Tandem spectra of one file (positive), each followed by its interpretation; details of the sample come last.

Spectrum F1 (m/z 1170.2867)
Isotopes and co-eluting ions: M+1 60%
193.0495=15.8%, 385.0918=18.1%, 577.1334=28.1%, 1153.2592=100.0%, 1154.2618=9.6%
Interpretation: Tentatively O=C1OCCOC(=O)c2ccc(cc2)C(=O)OCCOC(=O)c2ccc(cc2)C(=O)OCCOC(=O)c2ccc(cc2)C(=O)OCCOC(=O)c2ccc(cc2)C(=O)OCCOC(=O)c2ccc(cc2)C(=O)OCCOC(=O)c2ccc1cc2 (C60H48O24, [M+NH4]+). Confidence 0.67. Retention 4.5 min. Energy setting: 23.
Fragment ions: m/z 193.0495 C10H9O4+; m/z 385.0918 C20H17O8+; m/z 1153.2592 C60H49O24+ (loss of NH3)
Chance of each structure for C60H48O24 [M+NH4]+: O=C1OCCOC(=O)c2ccc(cc2)C(=O)OCCOC(=O)c2ccc(cc2)C(=O)OCCOC(=O)c2ccc(cc2)C(=O)OCCOC(=O)c2ccc(cc2)C(=O)OCCOC(=O)c2ccc(cc2)C(=O)OCCOC(=O)c2ccc1cc2 (0.67); none of these (0.33)

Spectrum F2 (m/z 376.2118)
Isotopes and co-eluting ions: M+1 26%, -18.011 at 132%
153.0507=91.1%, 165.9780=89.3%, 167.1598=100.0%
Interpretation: Tentative composition C21H30NO5+. Another ion of the same compound would help confirm this. Retention 4.5 min. Energy setting: 23.

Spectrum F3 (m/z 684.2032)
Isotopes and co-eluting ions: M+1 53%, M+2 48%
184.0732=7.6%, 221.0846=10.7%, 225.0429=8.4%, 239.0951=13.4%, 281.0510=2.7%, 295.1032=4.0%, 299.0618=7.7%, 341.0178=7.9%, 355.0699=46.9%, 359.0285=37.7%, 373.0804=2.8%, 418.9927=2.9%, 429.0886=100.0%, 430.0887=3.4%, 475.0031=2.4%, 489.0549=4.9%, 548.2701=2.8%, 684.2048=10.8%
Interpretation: Likely siloxane background ion. Confidence 0.95. Retention 4.5 min. Energy setting: 23.

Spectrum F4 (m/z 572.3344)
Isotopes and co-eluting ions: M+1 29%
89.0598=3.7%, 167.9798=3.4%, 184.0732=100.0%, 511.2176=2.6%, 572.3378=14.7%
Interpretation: Tentative composition C27H52NNaO8P+. Another ion of the same compound would help confirm this. Confidence 0.55. Retention 4.5 min. Energy setting: 23.

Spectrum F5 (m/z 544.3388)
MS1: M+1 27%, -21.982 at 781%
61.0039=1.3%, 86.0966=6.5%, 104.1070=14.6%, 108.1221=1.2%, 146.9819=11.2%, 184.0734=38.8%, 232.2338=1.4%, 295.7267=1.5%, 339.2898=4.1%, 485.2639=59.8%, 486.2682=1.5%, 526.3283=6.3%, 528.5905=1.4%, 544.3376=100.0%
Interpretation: Ion formula C28H51NO7P+; adduct and structure open. A better scan would help confirm this. Retention 4.5 min. Energy setting: 23.

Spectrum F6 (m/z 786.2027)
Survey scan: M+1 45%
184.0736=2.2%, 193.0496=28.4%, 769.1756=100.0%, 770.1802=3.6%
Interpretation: Likely O=C1OCCOC(=O)c2ccc(cc2)C(=O)OCCOC(=O)c2ccc(cc2)C(=O)OCCOC(=O)c2ccc(cc2)C(=O)OCCOC(=O)c2ccc1cc2 (C40H32O16, [M+NH4]+). Confidence 0.72. Retention 4.5 min. Energy setting: 23.
Fragment ions: m/z 193.0496 C10H9O4+; m/z 769.1756 C40H33O16+ (loss of NH3)
Chance of each structure for C40H32O16 [M+NH4]+: O=C1OCCOC(=O)c2ccc(cc2)C(=O)OCCOC(=O)c2ccc(cc2)C(=O)OCCOC(=O)c2ccc(cc2)C(=O)OCCOC(=O)c2ccc1cc2 (0.72); none of these (0.28)

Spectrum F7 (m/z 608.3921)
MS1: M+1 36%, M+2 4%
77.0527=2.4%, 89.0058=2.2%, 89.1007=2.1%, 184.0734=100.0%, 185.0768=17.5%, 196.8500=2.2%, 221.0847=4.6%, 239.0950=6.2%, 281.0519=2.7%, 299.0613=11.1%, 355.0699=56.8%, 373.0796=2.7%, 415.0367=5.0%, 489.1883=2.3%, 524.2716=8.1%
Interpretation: Likely siloxane background ion. Confidence 0.95. Retention 4.5 min. Energy setting: 23.

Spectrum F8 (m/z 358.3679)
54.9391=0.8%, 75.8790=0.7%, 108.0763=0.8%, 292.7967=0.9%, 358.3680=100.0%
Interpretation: Tentative composition C22H48NO2+. The spectrum may be mixed. Retention 4.5 min. Energy setting: 23.

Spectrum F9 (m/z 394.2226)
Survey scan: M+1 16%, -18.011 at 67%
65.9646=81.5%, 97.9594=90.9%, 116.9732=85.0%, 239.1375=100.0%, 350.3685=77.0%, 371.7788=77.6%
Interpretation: Tentative composition C21H32NO6+. A better scan would help confirm this. Retention 4.5 min. Energy setting: 23.

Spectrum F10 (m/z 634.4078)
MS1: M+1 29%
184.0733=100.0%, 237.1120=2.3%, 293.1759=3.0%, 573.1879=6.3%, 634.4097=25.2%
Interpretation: A weak lead: PC 24:2;O, C32H60NO9P, [M+H]+. Confidence 0.85. Retention 4.5 min. Energy setting: 23.
Fragment ions: m/z 184.0733 C5H15NO4P+; m/z 634.4097 C32H61NO9P+ (precursor)

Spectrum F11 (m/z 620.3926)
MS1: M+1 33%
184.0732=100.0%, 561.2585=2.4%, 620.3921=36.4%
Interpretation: Tentative composition C31H59NO9P+. Retention 4.6 min. Energy setting: 23.
Fragment ions: m/z 184.0732 C5H15NO4P+; m/z 620.3921 C31H59NO9P+ (precursor)

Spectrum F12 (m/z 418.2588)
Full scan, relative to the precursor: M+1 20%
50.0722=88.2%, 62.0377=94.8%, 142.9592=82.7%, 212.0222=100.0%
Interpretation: Tentative composition C24H36NO5+. A better scan would help confirm this. Some main peaks are unassigned, so the spectrum may be mixed. Retention 4.6 min. Energy setting: 23.

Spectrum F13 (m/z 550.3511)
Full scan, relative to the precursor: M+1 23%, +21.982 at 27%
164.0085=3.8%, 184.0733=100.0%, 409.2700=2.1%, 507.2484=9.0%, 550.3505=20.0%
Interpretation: Tentative composition C27H53NO8P+. Confidence 0.87. Retention 4.6 min. Energy setting: 23.
Fragment ions: m/z 184.0733 C5H15NO4P+; m/z 550.3505 C27H53NO8P+ (precursor)

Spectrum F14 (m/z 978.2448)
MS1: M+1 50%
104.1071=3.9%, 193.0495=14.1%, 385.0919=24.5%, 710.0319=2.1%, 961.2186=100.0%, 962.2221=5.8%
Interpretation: Likely O=C1OCCOC(=O)c2ccc(cc2)C(=O)OCCOC(=O)c2ccc(cc2)C(=O)OCCOC(=O)c2ccc(cc2)C(=O)OCCOC(=O)c2ccc(cc2)C(=O)OCCOC(=O)c2ccc1cc2 (C50H40O20, [M+NH4]+). Confidence 0.80. Retention 4.6 min. Energy setting: 23.
Fragment ions: m/z 193.0495 C10H9O4+; m/z 385.0919 C20H17O8+; m/z 961.2186 C50H41O20+ (loss of NH3)
Chance of each structure for C50H40O20 [M+NH4]+: O=C1OCCOC(=O)c2ccc(cc2)C(=O)OCCOC(=O)c2ccc(cc2)C(=O)OCCOC(=O)c2ccc(cc2)C(=O)OCCOC(=O)c2ccc(cc2)C(=O)OCCOC(=O)c2ccc1cc2 (0.80); none of these (0.20)

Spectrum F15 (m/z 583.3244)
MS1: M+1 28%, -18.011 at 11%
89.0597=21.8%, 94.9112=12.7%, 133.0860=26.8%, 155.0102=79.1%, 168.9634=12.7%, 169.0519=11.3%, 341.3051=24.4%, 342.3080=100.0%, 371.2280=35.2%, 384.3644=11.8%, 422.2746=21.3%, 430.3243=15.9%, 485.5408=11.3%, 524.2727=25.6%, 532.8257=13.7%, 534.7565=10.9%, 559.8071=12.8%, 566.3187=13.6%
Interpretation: Tentative composition C32H48NaO8+. A better scan would help confirm this. Retention 4.7 min. Energy setting: 23.

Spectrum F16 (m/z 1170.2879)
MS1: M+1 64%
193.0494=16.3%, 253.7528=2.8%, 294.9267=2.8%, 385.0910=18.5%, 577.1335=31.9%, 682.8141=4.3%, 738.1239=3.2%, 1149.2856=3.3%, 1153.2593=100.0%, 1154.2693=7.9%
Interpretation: Tentatively O=C1OCCOC(=O)c2ccc(cc2)C(=O)OCCOC(=O)c2ccc(cc2)C(=O)OCCOC(=O)c2ccc(cc2)C(=O)OCCOC(=O)c2ccc(cc2)C(=O)OCCOC(=O)c2ccc(cc2)C(=O)OCCOC(=O)c2ccc1cc2 (C60H48O24, [M+NH4]+). Confidence 0.67. Retention 4.7 min. Energy setting: 23.
Fragment ions: m/z 193.0494 C10H9O4+; m/z 385.0910 C20H17O8+; m/z 1153.2593 C60H49O24+ (loss of NH3)
Chance of each structure for C60H48O24 [M+NH4]+: O=C1OCCOC(=O)c2ccc(cc2)C(=O)OCCOC(=O)c2ccc(cc2)C(=O)OCCOC(=O)c2ccc(cc2)C(=O)OCCOC(=O)c2ccc(cc2)C(=O)OCCOC(=O)c2ccc(cc2)C(=O)OCCOC(=O)c2ccc1cc2 (0.67); none of these (0.33)

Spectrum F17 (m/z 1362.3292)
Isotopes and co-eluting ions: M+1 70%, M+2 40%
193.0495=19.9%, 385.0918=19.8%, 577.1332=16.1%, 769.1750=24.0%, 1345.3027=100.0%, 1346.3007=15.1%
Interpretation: [M+NH4]+ of C70H56O28; a weak lead is O=C1OCCOC(=O)c2ccc(cc2)C(=O)OCCOC(=O)c2ccc(cc2)C(=O)OCCOC(=O)c2ccc(cc2)C(=O)OCCOC(=O)c2ccc(cc2)C(=O)OCCOC(=O)c2ccc(cc2)C(=O)OCCOC(=O)c2ccc(cc2)C(=O)OCCOC(=O)c2ccc1cc2 or something close to it. Confidence 0.51. Retention 4.7 min. Energy setting: 23.
Fragment ions: m/z 193.0495 C10H9O4+; m/z 385.0918 C20H17O8+; m/z 1345.3027 C70H57O28+ (loss of NH3); m/z 1346.3007 C69H56NO28+ (loss of CH4)
Chance of each structure for C70H56O28 [M+NH4]+: O=C1OCCOC(=O)c2ccc(cc2)C(=O)OCCOC(=O)c2ccc(cc2)C(=O)OCCOC(=O)c2ccc(cc2)C(=O)OCCOC(=O)c2ccc(cc2)C(=O)OCCOC(=O)c2ccc(cc2)C(=O)OCCOC(=O)c2ccc(cc2)C(=O)OCCOC(=O)c2ccc1cc2 (0.18); none of these (0.82)

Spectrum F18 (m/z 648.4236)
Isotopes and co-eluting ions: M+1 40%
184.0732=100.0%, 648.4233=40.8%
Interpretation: C33H63NO9P+; most likely C33H64NO10P as [M+H-H2O]+. No structure assigned. A better scan would help confirm this. Confidence 0.76. Retention 4.7 min. Energy setting: 23.
Fragment ions: m/z 184.0732 C5H15NO4P+; m/z 648.4233 C33H63NO9P+ (precursor)

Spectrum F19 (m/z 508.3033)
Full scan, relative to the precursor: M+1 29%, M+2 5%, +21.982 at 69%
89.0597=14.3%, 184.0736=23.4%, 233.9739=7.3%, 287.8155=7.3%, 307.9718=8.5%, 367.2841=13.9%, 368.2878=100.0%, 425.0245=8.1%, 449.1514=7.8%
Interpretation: Tentative composition C24H47NO8P+. A better scan would help confirm this. Retention 4.7 min. Energy setting: 23.

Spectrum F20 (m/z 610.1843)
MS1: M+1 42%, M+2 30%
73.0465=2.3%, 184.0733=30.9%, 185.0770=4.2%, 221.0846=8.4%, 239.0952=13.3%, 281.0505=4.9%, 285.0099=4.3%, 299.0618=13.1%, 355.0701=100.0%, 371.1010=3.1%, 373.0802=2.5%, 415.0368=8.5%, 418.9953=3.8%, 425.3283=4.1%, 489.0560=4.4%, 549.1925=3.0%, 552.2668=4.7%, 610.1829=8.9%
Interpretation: Likely siloxane background ion. Confidence 0.95. Retention 4.7 min. Energy setting: 23.

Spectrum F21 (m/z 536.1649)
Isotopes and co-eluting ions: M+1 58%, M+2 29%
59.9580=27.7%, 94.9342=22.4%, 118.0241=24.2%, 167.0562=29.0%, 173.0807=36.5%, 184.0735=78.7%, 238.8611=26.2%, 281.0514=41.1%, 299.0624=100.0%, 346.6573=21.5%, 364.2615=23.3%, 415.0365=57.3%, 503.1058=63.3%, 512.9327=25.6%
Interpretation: No formula scored well. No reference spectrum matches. Retention 4.7 min. Energy setting: 23.

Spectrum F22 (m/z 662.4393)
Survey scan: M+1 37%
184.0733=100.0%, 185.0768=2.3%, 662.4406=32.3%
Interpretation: A weak lead: PS O-28:2, C34H64NO9P, [M+H]+. Confidence 0.54. Retention 4.7 min. Energy setting: 23.
Fragment ions: m/z 184.0733 C5H15NO4P+; m/z 662.4406 C34H65NO9P+ (precursor)

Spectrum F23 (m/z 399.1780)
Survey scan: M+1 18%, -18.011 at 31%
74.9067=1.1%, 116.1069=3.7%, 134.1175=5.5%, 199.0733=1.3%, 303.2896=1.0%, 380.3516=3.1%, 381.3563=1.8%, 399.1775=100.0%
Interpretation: Tentative composition C21H28NaO6+. Another ion of the same compound would help confirm this. Retention 4.8 min. Energy setting: 23.

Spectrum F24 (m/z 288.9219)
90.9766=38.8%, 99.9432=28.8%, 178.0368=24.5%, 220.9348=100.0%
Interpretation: Likely inorganic or metal-containing ion. Confidence 0.65. The spectrum may be mixed. Retention 4.8 min. Energy setting: 23.

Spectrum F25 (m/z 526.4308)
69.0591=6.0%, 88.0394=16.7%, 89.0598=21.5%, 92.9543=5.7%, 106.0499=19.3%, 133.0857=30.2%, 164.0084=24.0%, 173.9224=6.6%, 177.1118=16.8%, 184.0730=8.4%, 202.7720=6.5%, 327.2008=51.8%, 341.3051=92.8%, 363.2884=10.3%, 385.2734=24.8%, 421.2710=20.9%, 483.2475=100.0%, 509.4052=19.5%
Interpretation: C27H60NO8+; most likely C27H56O8 as [M+NH4]+. No structure assigned. Some main peaks are unassigned, so the spectrum may be mixed. The spectrum may be mixed. Retention 4.8 min. Energy setting: 23.

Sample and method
Organism or sample type: Homo sapiens
Instrument: Thermo Orbitrap Exploris 240
Strain: HFF-hTERT fibroblasts
Time: 24 hours post infection
Treatment: mock infection
Material: cultured fibroblast cells
This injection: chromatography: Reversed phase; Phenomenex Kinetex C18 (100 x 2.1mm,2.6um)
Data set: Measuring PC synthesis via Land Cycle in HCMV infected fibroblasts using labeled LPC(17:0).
